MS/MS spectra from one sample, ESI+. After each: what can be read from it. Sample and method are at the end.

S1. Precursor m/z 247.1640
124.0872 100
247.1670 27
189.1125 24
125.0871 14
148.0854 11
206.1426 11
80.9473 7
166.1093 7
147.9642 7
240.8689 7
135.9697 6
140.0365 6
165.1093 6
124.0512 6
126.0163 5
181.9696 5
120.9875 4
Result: Possibly a dimer of the ion at 124.0872. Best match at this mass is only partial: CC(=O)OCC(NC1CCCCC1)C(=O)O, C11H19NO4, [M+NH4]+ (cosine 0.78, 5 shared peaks). Observed at 6.7 min.

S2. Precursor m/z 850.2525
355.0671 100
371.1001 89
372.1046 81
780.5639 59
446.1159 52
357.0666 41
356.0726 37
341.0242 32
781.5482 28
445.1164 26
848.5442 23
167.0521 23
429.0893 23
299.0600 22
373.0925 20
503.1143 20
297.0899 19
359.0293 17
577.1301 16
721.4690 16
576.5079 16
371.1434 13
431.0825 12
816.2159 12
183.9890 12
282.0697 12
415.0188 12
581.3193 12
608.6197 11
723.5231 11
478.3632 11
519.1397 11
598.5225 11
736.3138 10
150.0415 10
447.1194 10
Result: Likely siloxane background ion. A better scan would help confirm this. Observed at 6.8 min.

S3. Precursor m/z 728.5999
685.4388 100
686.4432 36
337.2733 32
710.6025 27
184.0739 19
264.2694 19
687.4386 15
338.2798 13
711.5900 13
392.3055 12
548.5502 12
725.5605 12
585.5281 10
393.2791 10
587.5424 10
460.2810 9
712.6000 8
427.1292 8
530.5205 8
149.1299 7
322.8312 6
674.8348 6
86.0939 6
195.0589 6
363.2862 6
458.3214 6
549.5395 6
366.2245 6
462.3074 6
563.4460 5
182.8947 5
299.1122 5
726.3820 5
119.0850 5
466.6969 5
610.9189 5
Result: Best ion formula, uncertain: C42H82NO8+. A better scan would help confirm this. Much of the strong signal is not assigned to this ion. Observed at 6.8 min.

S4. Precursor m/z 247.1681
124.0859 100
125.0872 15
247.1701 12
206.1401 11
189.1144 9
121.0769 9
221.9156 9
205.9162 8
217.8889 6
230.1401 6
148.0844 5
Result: Best ion formula, uncertain: C16H23O2+. A better scan would help confirm this. Much of the strong signal is not assigned to this ion. Observed at 6.8 min.

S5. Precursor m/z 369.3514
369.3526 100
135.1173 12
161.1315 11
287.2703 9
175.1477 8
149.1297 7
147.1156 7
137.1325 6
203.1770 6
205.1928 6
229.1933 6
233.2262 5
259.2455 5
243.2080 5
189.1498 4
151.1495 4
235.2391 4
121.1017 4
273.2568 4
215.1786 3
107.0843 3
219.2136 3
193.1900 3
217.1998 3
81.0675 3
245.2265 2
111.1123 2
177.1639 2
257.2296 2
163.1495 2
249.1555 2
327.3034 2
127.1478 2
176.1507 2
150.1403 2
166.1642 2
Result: Neutral losses: C3H6 to 327.3034. Fragments with one fitting formula: 161.1315 C12H17+, 147.1156 C11H15+, 137.1325 C10H17+, 127.1478 C9H19+. Observed at 7.0 min.

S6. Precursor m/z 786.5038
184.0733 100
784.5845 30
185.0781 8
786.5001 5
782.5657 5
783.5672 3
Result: Best ion formula, uncertain: C43H74NNaO8P+. Observed at 7.1 min.

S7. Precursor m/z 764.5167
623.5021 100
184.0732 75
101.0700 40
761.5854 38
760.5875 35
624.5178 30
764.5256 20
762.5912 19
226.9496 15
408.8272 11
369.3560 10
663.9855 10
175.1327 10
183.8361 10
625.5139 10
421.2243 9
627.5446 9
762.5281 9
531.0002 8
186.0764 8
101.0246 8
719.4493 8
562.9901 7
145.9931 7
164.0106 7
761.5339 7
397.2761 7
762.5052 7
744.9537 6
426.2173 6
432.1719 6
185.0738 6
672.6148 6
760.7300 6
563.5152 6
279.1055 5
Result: Best ion formula, uncertain: C41H76NNaO8P+. A better scan would help confirm this. Observed at 7.2 min.

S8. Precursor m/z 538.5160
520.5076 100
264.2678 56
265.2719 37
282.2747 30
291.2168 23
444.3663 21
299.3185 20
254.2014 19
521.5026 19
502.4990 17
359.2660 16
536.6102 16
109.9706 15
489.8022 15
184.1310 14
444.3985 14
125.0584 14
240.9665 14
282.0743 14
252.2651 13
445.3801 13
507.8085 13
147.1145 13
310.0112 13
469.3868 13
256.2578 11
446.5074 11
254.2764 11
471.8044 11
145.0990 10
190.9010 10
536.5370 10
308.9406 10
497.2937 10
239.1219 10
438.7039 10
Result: Ion formula C34H68NO3+; adduct and structure open. A better scan would help confirm this. Much of the strong signal is not assigned to this ion. Observed at 7.2 min.

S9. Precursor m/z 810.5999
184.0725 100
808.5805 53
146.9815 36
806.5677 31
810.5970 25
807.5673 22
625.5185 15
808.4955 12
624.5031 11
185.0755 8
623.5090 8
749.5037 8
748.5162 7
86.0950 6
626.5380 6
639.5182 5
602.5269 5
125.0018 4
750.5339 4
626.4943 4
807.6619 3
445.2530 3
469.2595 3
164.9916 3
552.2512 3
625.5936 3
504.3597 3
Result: Ion C46H85NO8P+, likely [M+H]+ of C46H84NO8P; structure open. Observed at 7.4 min.

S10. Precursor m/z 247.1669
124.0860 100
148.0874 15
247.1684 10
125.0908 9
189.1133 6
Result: Best ion formula, uncertain: C12H19N6+. A better scan would help confirm this. Observed at 7.4 min.
Peak formulas, by exact mass: 247.1684 precursor; 189.1133 C10H13N4+ (C2H6N2 lost); 124.0860 C6H10N3+

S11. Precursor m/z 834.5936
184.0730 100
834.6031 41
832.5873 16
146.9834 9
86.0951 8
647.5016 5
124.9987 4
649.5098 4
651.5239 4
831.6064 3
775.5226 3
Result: Best ion formula, uncertain: C46H86NNaO8P+. Class: Glycerophospholipids. Another ion of the same compound would help confirm this. Observed at 7.4 min.
Peak formulas, by exact mass: 834.6031 precursor; 647.5016 C43H67O4+; 146.9834 C4H4O4P+; 86.0951 C5H12N+

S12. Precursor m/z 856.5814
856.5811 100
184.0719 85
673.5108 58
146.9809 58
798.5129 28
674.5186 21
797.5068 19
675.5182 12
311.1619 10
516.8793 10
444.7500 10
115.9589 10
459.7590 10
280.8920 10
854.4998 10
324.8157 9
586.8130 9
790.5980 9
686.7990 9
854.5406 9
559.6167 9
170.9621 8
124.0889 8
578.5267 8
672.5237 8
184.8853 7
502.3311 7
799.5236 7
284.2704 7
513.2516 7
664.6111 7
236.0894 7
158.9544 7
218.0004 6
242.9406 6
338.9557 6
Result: Best ion formula, uncertain: C48H84NNaO8P+. Observed at 7.4 min.
Peak formulas, by exact mass: 856.5811 precursor; 799.5236 C45H77NaO8P+ (C3H7N lost); 798.5129 C45H76NaO8P+•; 797.5068 C45H75NaO8P+ (C3H9N lost); 559.6167 C40H79+; 311.1619 C20H23O3+; 146.9809 C2H5NaO4P+

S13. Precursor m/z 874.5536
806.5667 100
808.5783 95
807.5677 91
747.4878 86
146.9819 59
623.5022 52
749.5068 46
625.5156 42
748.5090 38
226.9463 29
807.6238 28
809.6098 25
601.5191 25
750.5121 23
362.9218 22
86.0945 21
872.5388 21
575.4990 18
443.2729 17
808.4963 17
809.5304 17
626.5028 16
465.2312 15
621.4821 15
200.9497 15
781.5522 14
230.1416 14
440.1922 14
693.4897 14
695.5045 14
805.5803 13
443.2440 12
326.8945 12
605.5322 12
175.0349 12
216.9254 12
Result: Best ion formula, uncertain: C47H82NNaO10P+. Another ion of the same compound would help confirm this. Observed at 7.5 min.

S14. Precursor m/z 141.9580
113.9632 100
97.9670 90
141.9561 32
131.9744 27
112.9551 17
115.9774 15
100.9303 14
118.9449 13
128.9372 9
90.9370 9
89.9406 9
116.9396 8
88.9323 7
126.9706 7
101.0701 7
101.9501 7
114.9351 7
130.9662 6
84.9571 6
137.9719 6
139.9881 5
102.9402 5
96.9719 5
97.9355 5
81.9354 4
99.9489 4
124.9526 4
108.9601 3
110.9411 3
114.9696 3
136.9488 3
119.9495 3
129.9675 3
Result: Likely inorganic or metal-containing ion. Observed at 7.6 min.

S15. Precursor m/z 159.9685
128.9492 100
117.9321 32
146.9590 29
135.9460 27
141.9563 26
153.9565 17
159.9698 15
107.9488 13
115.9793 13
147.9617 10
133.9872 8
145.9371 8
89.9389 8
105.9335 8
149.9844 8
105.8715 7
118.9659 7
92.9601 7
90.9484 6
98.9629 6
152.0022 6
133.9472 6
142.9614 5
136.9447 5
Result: Likely inorganic or metal-containing ion. Observed at 7.6 min.

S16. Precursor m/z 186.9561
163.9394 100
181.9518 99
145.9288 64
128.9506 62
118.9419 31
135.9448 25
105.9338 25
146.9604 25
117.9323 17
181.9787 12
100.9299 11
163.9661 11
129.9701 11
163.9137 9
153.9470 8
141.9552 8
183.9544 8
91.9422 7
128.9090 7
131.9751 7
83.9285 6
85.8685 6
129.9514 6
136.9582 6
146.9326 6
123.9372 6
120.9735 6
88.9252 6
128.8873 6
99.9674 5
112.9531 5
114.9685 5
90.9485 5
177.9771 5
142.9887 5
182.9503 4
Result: Likely inorganic or metal-containing ion. Observed at 7.6 min.

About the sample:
Sample origin: Homo sapiens
MS platform: maXis
Study: DrugMetabolism
Accession: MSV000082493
